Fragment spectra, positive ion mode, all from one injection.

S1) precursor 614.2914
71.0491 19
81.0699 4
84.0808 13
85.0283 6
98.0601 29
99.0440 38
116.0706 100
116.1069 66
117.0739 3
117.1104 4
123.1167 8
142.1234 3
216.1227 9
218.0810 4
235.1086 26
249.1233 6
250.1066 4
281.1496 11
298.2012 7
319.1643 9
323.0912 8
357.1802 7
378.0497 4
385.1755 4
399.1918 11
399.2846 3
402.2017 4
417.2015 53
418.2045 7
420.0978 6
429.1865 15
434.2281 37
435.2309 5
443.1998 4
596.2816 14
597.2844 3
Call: Losses from the precursor: H2O to 596.2816, C6H12O6 to 434.2281. Ranked ion formulas (unconfirmed): C28H44N3O12+ (91% of fragment height). If right, neutral C28H43N3O12, [M+H]+. Assuming C28H44N3O12+: main product ions: 596.2816 C28H42N3O11+, 434.2281 C22H32N3O6+, 429.1865 C19H29N2O9+, 417.2015 C22H29N2O6+, 357.1802 C20H25N2O4+, 323.0912 C19H15O5+, 319.1643 C17H23N2O4+, 298.2012 C16H28NO4+, 281.1496 C14H21N2O4+, 250.1066 C13H16NO4+, 249.1233 C13H17N2O3+, 216.1227 C10H18NO4+, 123.1167 C9H15+, 116.1069 C6H14NO+, 116.0706 C5H10NO2+, 99.0440 C5H7O2+, 98.0601 C5H8NO+, 85.0283 C4H5O2+, 84.0808 C5H10N+, 81.0699 C6H9+, 71.0491 C4H7O+. Observed at 3.3 min.

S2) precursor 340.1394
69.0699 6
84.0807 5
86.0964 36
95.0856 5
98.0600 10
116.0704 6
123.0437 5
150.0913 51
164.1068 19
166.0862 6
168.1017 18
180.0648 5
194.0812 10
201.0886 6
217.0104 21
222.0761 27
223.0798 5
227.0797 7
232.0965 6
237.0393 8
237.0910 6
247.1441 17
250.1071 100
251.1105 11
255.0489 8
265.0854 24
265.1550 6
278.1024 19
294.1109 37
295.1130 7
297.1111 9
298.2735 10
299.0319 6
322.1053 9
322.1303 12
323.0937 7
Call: Ion formula probably C16H22NO7+. This scan alone may not settle the call. Observed at 3.3 min.
Assigned peaks: 69.0699: C5H9+; 84.0807: C5H10N+; 86.0964: C5H12N+; 95.0856: C7H11+; 98.0600: C5H8NO+; 116.0704: C5H10NO2+; 123.0437: C7H7O2+; 150.0913: C9H12NO+ (loss of C7H10O6); 164.1068: C10H14NO+ (loss of C6H8O6); 166.0862: C9H12NO2+ (loss of C7H10O5); 168.1017: C9H14NO2+ (loss of C7H8O5); 180.0648: C9H10NO3+ (loss of C7H12O4); 194.0812: C10H12NO3+ (loss of C6H10O4); 222.0761: C11H12NO4+ (loss of C5H10O3); 232.0965: C13H14NO3+ (loss of C3H8O4); 237.0393: C11H9O6+ (loss of C5H13NO); 250.1071: C13H16NO4+ (loss of C3H6O3); 255.0489: C11H11O7+ (loss of C5H11N); 278.1024: C14H16NO5+ (loss of C2H6O2)

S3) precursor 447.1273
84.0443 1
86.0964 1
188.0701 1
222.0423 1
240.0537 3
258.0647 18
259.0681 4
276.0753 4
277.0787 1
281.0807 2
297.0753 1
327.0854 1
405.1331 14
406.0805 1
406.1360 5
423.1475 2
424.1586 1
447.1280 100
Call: Ion formula probably C21H20N4NaO6+. This ion alone may not settle the call. Observed at 3.3 min.
Assigned peaks: 86.0964: C5H12N+; 258.0647: C16H11NaO2+•; 276.0753: C16H13NaO3+•; 281.0807: C17H13O4+ (loss of C4H7N4NaO2); 447.1280: precursor

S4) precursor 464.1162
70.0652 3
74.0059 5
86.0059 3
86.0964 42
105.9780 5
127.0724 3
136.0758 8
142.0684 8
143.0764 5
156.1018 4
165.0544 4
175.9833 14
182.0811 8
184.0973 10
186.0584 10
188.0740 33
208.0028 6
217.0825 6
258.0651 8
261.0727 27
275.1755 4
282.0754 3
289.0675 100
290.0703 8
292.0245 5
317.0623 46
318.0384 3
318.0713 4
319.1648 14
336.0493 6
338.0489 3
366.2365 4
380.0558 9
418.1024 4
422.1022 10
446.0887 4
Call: By mass alone: 136.0758 C8H10NO+, 86.0964 C5H12N+. Commonly read as 86.0964 (leucine or isoleucine immonium), though other structures fit. Observed at 3.4 min.

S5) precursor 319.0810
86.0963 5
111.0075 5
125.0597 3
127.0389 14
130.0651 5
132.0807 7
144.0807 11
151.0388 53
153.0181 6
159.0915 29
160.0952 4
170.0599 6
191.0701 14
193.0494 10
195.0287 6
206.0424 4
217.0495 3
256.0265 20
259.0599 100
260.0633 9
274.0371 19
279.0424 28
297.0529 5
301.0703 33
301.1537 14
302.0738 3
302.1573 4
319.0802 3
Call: [M+H]+ of C16H14O7, probably SEK-4b, Cc1cc(O)cc2c1C(=O)CC(O)(Cc1cc(O)cc(=O)o1)O2. Observed at 3.3 min.
Chance of each structure for C16H14O7 [M+H]+: SEK-4b, Cc1cc(O)cc2c1C(=O)CC(O)(Cc1cc(O)cc(=O)o1)O2: 84%; CC1(O)CC(=O)c2c(Cc3cc(O)cc(=O)o3)cc(O)cc2O1: 3%; other: 13%
Assigned peaks: 111.0075: C5H3O3+ (piece *c1cc(O)cc(=O)o1); 127.0389: C6H7O3+ (piece *Cc1cc(O)cc(=O)o1); 151.0388: C8H7O3+ (loss of C8H8O4); 153.0181: C7H5O4+ (loss of C9H10O3); 191.0701: C11H11O3+ (loss of C5H4O4); 193.0494: C10H9O4+ (piece *C1(O)CC(=O)c2c(C)cc(O)cc2O1); 195.0287: C9H7O5+ (loss of C7H8O2); 259.0599: C14H11O5+ (loss of C2H4O2); 301.0703: C16H13O6+ (loss of H2O); 319.0802: precursor

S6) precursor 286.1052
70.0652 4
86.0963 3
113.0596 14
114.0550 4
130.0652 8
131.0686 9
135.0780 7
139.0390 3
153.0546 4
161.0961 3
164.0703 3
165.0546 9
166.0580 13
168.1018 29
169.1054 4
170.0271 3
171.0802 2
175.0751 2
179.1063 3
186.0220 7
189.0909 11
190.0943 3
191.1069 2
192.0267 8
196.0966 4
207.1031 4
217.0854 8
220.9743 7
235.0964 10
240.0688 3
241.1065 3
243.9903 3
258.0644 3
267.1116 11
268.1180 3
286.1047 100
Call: Ion C14H17NNaO4+, likely [M+Na]+ of C14H17NO4; structure open. This scan alone may not settle the call. Observed at 3.3 min.
Assigned peaks: 70.0652: C4H8N+; 86.0963: C5H12N+; 113.0596: C6H9O2+ (loss of C8H8NNaO2); 114.0550: C5H8NO2+ (loss of C9H9NaO2); 130.0652: C9H8N+ (loss of C5H9NaO4); 135.0780: C7H12NaO+ (loss of C7H5NO3); 139.0390: C7H7O3+ (loss of C7H10NNaO); 153.0546: C8H9O3+ (loss of C6H8NNaO); 161.0961: C11H13O+ (loss of C3H4NNaO3); 164.0703: C9H10NO2+ (loss of C5H7NaO2); 165.0546: C9H9O3+ (loss of C5H8NNaO); 168.1018: C9H14NO2+ (loss of C5H3NaO2); 171.0802: C12H11O+ (loss of C2H6NNaO3); 175.0751: C11H11O2+ (loss of C3H6NNaO2); 179.1063: C11H15O2+ (loss of C3H2NNaO2); 189.0909: C12H13O2+ (loss of C2H4NNaO2); 191.1069: C12H15O2+ (loss of C2H2NNaO2); 192.0267: C7H7NNaO4+ (loss of C7H10); 196.0966: C10H14NO3+ (loss of C4H3NaO); 217.0854: C13H13O3+ (loss of CH4NNaO); 235.0964: C13H15O4+ (loss of CH2NNa); 286.1047: precursor

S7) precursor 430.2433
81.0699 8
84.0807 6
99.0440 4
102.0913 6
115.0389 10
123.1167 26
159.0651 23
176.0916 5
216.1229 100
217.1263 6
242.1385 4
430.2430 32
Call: [M+H]+ of C21H35NO8, probably COC(=O)CCC(=O)OCCN1C(C)(C)CC(OC(=O)CCC(=O)OC)CC1(C)C. Likely class: Carboxylic acids and derivatives. Observed at 3.3 min.
Chance of each structure for C21H35NO8 [M+H]+: COC(=O)CCC(=O)OCCN1C(C)(C)CC(OC(=O)CCC(=O)OC)CC1(C)C: 78%; other: 22%
Assigned peaks: 81.0699: C6H9+; 84.0807: C5H10N+ tetrahydropyridinium (piperidine type); 102.0913: C5H12NO+; 115.0389: C5H7O3+ (piece *C(=O)CCC(=O)OC); 123.1167: C9H15+; 159.0651: C7H11O4+ (piece *CCOC(=O)CCC(=O)OC); 176.0916: C7H14NO4+; 216.1229: C10H18NO4+; 242.1385: C12H20NO4+ (loss of C9H16O4); 430.2430: precursor

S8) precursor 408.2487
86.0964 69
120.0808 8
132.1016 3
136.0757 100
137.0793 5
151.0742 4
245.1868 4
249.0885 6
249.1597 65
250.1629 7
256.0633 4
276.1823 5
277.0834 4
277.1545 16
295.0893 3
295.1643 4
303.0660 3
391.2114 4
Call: [M+H]+ of C21H33N3O5; a weak lead is Tyr-Leu-Ile, CCC(C)C(NC(=O)C(CC(C)C)NC(=O)C(N)Cc1ccc(O)cc1)C(=O)O or something close to it. Observed at 3.3 min.
Chance of each structure for C21H33N3O5 [M+H]+: Tyr-Leu-Leu, CC(C)CC(NC(=O)C(CC(C)C)NC(=O)C(N)Cc1ccc(O)cc1)C(=O)O: 4%; Tyr-Leu-Ile, CCC(C)C(NC(=O)C(CC(C)C)NC(=O)C(N)Cc1ccc(O)cc1)C(=O)O: 4%; Neurotensin 11-13, CCC(C)C(NC(=O)C(N)Cc1ccc(O)cc1)C(=O)NC(CC(C)C)C(=O)O: 3%; Leu-Tyr-Ile, CCC(C)C(NC(=O)C(Cc1ccc(O)cc1)NC(=O)C(N)CC(C)C)C(=O)O: 3%; other: 86%
Assigned peaks: 86.0964: C5H12N+; 120.0808: C8H10N+; 136.0757: C8H10NO+; 249.1597: C14H21N2O2+ (loss of C7H13NO3); 277.1545: C15H21N2O3+ (loss of C6H13NO2); 295.1643: C15H23N2O4+ (loss of C6H11NO)

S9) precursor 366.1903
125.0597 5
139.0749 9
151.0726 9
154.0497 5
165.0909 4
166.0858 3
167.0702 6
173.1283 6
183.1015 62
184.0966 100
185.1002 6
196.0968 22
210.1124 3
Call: Ion formula probably C19H28NO6+. This scan alone may not settle the call. Observed at 3.3 min.
Assigned peaks: 125.0597: C7H9O2+; 139.0749: C8H11O2+; 154.0497: C7H8NO3+; 165.0909: C10H13O2+; 167.0702: C9H11O3+ (loss of C10H17NO3); 183.1015: C10H15O3+ (loss of C9H13NO3); 184.0966: C9H14NO3+ (loss of C10H14O3); 196.0968: C10H14NO3+ (loss of C9H14O3)

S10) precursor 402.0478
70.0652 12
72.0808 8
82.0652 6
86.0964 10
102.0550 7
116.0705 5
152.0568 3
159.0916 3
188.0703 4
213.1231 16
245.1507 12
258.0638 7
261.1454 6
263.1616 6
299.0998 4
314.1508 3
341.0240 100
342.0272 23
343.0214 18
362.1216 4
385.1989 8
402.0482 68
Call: By mass alone: 102.0550 C4H8NO2+, 86.0964 C5H12N+, 82.0652 C5H8N+, 72.0808 C4H10N+, 70.0652 C4H8N+. Observed at 3.3 min.

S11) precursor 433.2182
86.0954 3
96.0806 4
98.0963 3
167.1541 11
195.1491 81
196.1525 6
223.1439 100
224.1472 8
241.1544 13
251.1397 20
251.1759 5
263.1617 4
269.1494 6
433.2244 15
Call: Ion formula probably C22H34NaO7+. This scan alone may not settle the call. Observed at 3.3 min.

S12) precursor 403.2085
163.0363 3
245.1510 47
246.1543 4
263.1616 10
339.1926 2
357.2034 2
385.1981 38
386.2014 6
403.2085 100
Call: Ion C21H32NaO6+, likely [M+Na]+ of C21H32O6; structure open. Observed at 3.2 min.
Assigned peaks: 163.0363: C7H8NaO3+; 245.1510: C14H22NaO2+ (loss of C7H10O4); 263.1616: C14H24NaO3+ (loss of C7H8O3); 339.1926: C20H28NaO3+ (loss of CH2O2 + H2O); 385.1981: C21H30NaO5+ (loss of H2O); 403.2085: precursor

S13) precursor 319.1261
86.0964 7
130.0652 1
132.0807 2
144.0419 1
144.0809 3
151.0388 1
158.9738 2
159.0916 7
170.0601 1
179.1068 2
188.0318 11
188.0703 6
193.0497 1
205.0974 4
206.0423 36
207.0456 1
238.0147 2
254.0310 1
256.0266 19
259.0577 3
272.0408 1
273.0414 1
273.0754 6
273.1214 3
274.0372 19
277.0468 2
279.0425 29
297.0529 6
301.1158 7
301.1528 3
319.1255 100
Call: Ion C14H20N2NaO5+, likely [M+Na]+ of C14H20N2O5; structure open. Observed at 3.2 min.

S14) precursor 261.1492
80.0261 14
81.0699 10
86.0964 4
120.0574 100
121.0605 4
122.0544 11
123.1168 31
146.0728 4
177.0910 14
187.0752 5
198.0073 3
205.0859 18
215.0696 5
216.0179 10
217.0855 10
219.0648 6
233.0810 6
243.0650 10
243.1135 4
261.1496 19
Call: Ion formula probably C16H21O3+. This scan alone may not settle the call. Observed at 3.3 min.
Assigned peaks: 80.0261: C5H4O+•; 81.0699: C6H9+ (loss of C10H12O3); 120.0574: C8H8O+•; 123.1168: C9H15+ (loss of C7H6O3); 177.0910: C11H13O2+ (loss of C5H8O); 187.0752: C12H11O2+ (loss of C4H10O); 205.0859: C12H13O3+ (loss of C4H8); 217.0855: C13H13O3+ (loss of C3H8); 261.1496: precursor

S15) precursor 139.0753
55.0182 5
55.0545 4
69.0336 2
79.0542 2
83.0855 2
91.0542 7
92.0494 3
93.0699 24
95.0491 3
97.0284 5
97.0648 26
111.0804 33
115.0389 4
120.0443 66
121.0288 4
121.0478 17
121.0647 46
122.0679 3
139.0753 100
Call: The ion is C8H11O2+. Observed at 3.2 min.
Assigned peaks: 55.0182: C3H3O+ (loss of C5H8O); 55.0545: C4H7+ (loss of C4H4O2); 91.0542: C7H7+ (loss of CH4O2); 93.0699: C7H9+ (loss of CH2O2); 95.0491: C6H7O+ (loss of C2H4O); 97.0284: C5H5O2+ (loss of C3H6); 97.0648: C6H9O+ (loss of C2H2O); 111.0804: C7H11O+ (loss of CO); 121.0647: C8H9O+ (loss of H2O); 139.0753: precursor

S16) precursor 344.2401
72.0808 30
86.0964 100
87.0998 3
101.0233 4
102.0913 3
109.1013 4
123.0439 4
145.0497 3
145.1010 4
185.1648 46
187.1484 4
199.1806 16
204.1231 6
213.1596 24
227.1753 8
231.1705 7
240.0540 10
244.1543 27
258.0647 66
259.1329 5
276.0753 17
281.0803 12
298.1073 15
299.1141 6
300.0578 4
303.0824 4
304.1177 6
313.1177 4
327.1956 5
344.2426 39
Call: By mass alone: 86.0964 C5H12N+, 72.0808 C4H10N+. Commonly read as 86.0964 (leucine or isoleucine immonium), though other structures fit. Observed at 3.2 min.

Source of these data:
Source: Alternaria
MS platform: Q Exactive
This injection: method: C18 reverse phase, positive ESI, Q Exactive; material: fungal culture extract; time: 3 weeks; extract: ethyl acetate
Data set: Chemical and Genetic Fungal Diversity
MassIVE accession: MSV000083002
